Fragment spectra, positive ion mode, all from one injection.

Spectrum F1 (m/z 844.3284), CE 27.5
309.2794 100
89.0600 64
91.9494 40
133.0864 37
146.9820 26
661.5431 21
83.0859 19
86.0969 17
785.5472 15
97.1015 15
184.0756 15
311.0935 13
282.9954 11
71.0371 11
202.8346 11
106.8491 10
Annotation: By mass alone: 97.1015 C7H13+, 89.0600 C4H9O2+, 86.0969 C5H12N+, 83.0859 C6H11+. Commonly read as 89.0600 (polyethylene glycol unit), though other structures fit. The spectrum may be mixed. Elutes at 730 s.

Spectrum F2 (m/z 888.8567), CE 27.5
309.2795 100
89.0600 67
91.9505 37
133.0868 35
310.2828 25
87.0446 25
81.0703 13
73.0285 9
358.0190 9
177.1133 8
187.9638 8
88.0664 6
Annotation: By mass alone: 89.0600 C4H9O2+, 87.0446 C4H7O2+, 81.0703 C6H9+, 73.0285 C3H5O2+. Commonly read as 89.0600 (polyethylene glycol unit), though other structures fit. The spectrum may be mixed. Elutes at 736 s.

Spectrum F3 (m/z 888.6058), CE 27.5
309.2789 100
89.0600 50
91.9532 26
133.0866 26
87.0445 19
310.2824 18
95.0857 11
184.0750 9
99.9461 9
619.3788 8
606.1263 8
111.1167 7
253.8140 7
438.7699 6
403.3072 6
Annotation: By mass alone: 111.1167 C8H15+, 95.0857 C7H11+, 89.0600 C4H9O2+, 87.0445 C4H7O2+. Commonly read as 89.0600 (polyethylene glycol unit), though other structures fit. The spectrum may be mixed. Elutes at 736 s.

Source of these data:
Source: Mus musculus
MS platform: Thermo Q Exactive Orbitrap
Medium: control diet
Treatment: vehicle
Material: blood plasma
Run details: diet: ctrl; sample source: Plasma; chromatography: Reversed phase; Thermo Acclaim C30 (150 x 2.1mm,3um)
Dataset: Diet modulates the protective effects of dimethyl fumarate mediated by the immunometabolic neutrophil receptor HCA2 - Lipidomics
